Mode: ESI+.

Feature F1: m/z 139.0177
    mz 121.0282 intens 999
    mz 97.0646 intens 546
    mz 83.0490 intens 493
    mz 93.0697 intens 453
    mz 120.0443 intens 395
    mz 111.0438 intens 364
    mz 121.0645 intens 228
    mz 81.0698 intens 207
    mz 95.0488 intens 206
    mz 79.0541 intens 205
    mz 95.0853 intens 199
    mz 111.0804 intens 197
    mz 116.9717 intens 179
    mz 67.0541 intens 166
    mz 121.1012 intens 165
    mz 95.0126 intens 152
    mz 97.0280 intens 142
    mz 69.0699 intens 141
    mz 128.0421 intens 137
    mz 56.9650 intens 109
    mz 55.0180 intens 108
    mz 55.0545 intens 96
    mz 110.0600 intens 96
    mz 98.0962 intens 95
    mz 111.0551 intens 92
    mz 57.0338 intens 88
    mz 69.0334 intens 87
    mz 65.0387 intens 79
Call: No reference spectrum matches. Formula: undetermined. Fragments with one fitting formula: 65.0387 C5H5+, 57.0338 C3H5O+, 55.0545 C4H7+. Eluted at 422 s.

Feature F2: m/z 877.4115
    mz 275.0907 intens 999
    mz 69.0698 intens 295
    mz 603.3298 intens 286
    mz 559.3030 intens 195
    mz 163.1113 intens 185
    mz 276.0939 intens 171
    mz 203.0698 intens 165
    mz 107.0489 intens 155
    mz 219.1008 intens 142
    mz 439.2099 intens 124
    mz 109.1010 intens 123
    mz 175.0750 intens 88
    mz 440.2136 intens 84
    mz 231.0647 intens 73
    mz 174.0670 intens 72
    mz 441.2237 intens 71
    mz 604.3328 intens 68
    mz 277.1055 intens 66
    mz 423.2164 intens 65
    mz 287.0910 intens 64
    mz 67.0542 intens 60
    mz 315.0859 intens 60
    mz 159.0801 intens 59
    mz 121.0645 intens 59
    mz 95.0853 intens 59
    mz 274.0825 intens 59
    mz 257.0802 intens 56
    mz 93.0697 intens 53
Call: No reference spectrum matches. Formula: undetermined. Fragments with one fitting formula: 163.1113 C11H15O+, 121.0645 C8H9O+, 109.1010 C8H13+, 107.0489 C7H7O+, 95.0853 C7H11+, 93.0697 C7H9+, 69.0698 C5H9+, 67.0542 C5H7+. Eluted at 423 s.

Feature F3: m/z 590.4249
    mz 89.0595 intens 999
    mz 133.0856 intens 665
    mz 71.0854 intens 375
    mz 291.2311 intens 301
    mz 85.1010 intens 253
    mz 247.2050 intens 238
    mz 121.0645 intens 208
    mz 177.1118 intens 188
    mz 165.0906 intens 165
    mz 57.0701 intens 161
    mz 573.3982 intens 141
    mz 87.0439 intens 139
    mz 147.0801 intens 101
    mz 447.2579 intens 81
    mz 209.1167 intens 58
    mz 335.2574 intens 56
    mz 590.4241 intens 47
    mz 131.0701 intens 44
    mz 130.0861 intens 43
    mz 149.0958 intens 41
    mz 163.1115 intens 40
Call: [M+NH4]+ of C31H56O9; a weak lead is CCCCCCCCCc1ccc(OCCOCCOCCOCCOCCOCCOCCOCCO)cc1 or something close to it. Eluted at 426 s.
Peak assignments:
  57.0701: C4H9+
  71.0854: C5H11+
  85.1010: C6H13+
  87.0439: C4H7O2+
  121.0645: C8H9O+
  131.0701: C6H11O3+
  147.0801: C10H11O+
  149.0958: C10H13O+
  163.1115: C11H15O+
  165.0906: C10H13O2+
  209.1167: C12H17O3+
  247.2050: C17H27O+
  291.2311: C19H31O2+
  447.2579: C22H39O9+ (loss of C9H21N)
  573.3982: C31H57O9+ (loss of NH3)
  590.4241: C31H60NO9+ (precursor)
Candidates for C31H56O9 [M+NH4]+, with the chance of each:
  CCCCCCCCCc1ccc(OCCOCCOCCOCCOCCOCCOCCOCCO)cc1, p=30%
  CCCCCCC(C)(C)c1ccc(OCCOCCOCCOCCOCCOCCOCCOCCO)cc1, p=20%
  not listed, p=50%

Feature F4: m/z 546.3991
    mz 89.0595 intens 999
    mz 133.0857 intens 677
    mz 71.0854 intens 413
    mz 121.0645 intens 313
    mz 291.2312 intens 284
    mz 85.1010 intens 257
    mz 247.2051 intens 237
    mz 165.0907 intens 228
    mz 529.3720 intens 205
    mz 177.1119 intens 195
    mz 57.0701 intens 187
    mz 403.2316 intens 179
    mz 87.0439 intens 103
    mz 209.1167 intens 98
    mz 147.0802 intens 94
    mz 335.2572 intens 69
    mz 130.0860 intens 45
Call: [M+NH4]+ of C29H52O8; a weak lead is CCCCCCCCCc1ccc(OCCOCCOCCOCCOCCOCCOCCO)cc1 or something close to it. Class: Benzene and substituted derivatives. Eluted at 426 s.
Peak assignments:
  57.0701: C4H9+
  71.0854: C5H11+
  85.1010: C6H13+
  87.0439: C4H7O2+
  121.0645: C8H9O+
  147.0802: C10H11O+
  165.0907: C10H13O2+
  209.1167: C12H17O3+
  247.2051: C17H27O+
  291.2312: C19H31O2+
  403.2316: C20H35O8+ (loss of C9H21N)
  529.3720: C29H53O8+ (loss of NH3)
Candidates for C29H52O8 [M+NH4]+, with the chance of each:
  CCCCCCCCCc1ccc(OCCOCCOCCOCCOCCOCCOCCO)cc1, p=22%
  CCCCCCC(C)(C)c1ccc(OCCOCCOCCOCCOCCOCCOCCO)cc1, p=18%
  not listed, p=60%

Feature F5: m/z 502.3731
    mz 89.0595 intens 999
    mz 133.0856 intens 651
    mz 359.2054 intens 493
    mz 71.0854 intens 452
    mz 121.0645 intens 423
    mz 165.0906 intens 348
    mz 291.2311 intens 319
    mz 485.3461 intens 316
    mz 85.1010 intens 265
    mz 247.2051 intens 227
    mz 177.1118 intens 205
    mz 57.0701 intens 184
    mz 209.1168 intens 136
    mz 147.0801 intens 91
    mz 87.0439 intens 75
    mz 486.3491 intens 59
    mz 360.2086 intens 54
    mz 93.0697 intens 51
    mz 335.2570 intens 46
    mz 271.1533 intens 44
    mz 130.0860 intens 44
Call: [M+NH4]+ of C27H48O7; a weak lead is CCCCCCCCCc1ccc(OCCOCCOCCOCCOCCOCCO)cc1 or something close to it. Eluted at 426 s.
Peak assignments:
  57.0701: C4H9+
  71.0854: C5H11+
  85.1010: C6H13+
  87.0439: C4H7O2+
  93.0697: C7H9+
  121.0645: C8H9O+
  147.0801: C10H11O+
  165.0906: C10H13O2+
  209.1168: C12H17O3+
  247.2051: C17H27O+
  271.1533: C14H23O5+
  359.2054: C18H31O7+ (loss of C9H21N)
  485.3461: C27H49O7+ (loss of NH3)
Candidates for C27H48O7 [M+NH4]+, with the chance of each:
  CCCCCCC(C)(C)c1ccc(OCCOCCOCCOCCOCCOCCO)cc1, p=21%
  CCCCCCCCCc1ccc(OCCOCCOCCOCCOCCOCCO)cc1, p=14%
  not listed, p=65%

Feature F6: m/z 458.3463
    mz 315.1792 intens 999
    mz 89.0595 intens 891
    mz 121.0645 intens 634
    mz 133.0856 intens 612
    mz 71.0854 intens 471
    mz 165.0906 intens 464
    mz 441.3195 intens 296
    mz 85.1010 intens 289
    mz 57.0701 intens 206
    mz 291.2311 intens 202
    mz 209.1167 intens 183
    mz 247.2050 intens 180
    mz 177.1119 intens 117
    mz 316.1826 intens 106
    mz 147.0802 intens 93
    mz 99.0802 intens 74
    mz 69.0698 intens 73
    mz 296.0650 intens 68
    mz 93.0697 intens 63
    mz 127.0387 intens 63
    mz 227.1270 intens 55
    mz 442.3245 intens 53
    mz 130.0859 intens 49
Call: [M+NH4]+ of C25H44O6; a weak lead is CCCCCCCCCc1ccc(OCCOCCOCCOCCOCCO)cc1 or something close to it. Class: Benzene and substituted derivatives. Eluted at 429 s.
Peak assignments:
  57.0701: C4H9+
  69.0698: C5H9+
  71.0854: C5H11+
  85.1010: C6H13+
  93.0697: C7H9+
  99.0802: C6H11O+
  121.0645: C8H9O+
  127.0387: C6H7O3+
  147.0802: C10H11O+
  165.0906: C10H13O2+
  209.1167: C12H17O3+
  227.1270: C12H19O4+
  247.2050: C17H27O+
  315.1792: C16H27O6+ (loss of C9H21N)
  441.3195: C25H45O6+ (loss of NH3)
Candidates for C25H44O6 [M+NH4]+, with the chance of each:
  CCCCCCC(C)(C)c1ccc(OCCOCCOCCOCCOCCO)cc1, p=28%
  CCCCCCCCCc1ccc(OCCOCCOCCOCCOCCO)cc1, p=14%
  not listed, p=58%

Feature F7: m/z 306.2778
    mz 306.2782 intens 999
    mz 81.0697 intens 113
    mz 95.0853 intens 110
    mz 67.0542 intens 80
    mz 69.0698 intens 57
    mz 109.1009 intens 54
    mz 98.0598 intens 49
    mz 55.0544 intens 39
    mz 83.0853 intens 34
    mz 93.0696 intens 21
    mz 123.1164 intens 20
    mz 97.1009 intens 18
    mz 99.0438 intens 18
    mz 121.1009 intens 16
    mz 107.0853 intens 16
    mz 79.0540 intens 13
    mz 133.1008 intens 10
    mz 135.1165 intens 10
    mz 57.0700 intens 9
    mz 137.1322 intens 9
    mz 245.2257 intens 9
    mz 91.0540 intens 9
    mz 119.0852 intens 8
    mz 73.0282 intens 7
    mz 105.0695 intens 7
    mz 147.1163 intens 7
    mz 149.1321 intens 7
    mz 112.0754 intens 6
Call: Ion formula probably C20H36NO+. Eluted at 429 s.
Peak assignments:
  55.0544: C4H7+
  57.0700: C4H9+
  67.0542: C5H7+
  69.0698: C5H9+
  79.0540: C6H7+
  81.0697: C6H9+
  83.0853: C6H11+
  91.0540: C7H7+
  93.0696: C7H9+
  95.0853: C7H11+
  97.1009: C7H13+
  98.0598: C5H8NO+
  105.0695: C8H9+
  107.0853: C8H11+ (loss of C12H25NO)
  109.1009: C8H13+ (loss of C12H23NO)
  112.0754: C6H10NO+ (loss of C14H26)
  119.0852: C9H11+ (loss of C11H25NO)
  123.1164: C9H15+ (loss of C11H21NO)
  133.1008: C10H13+ (loss of C10H23NO)
  135.1165: C10H15+ (loss of C10H21NO)
  137.1322: C10H17+ (loss of C10H19NO)
  147.1163: C11H15+ (loss of C9H21NO)
  149.1321: C11H17+ (loss of C9H19NO)
  245.2257: C18H29+ (loss of C2H7NO)
  306.2782: C20H36NO+ (precursor)

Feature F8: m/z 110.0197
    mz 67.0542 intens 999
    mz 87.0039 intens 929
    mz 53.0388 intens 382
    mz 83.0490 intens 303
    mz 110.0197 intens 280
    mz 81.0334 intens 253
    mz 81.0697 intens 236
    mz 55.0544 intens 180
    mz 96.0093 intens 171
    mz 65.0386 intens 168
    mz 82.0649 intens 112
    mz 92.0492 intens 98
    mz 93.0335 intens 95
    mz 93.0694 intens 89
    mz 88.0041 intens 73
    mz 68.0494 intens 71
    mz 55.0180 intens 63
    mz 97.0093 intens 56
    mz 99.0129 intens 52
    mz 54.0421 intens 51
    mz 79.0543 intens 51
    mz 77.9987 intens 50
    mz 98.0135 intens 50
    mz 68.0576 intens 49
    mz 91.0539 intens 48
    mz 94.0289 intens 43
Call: Probably not a sample metabolite as such: magnesium adduct ion, MgC2H4N3O+. This scan alone may not settle the call. Eluted at 430 s.

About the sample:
Species: Alternaria
MS platform: Q Exactive
Study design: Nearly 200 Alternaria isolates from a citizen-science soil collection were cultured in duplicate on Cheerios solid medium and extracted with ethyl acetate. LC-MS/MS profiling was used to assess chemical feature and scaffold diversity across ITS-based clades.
Time: 3 weeks
Method: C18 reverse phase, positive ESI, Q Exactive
Extract: ethyl acetate
Material: fungal culture extract
Study: Chemical and Genetic Fungal Diversity
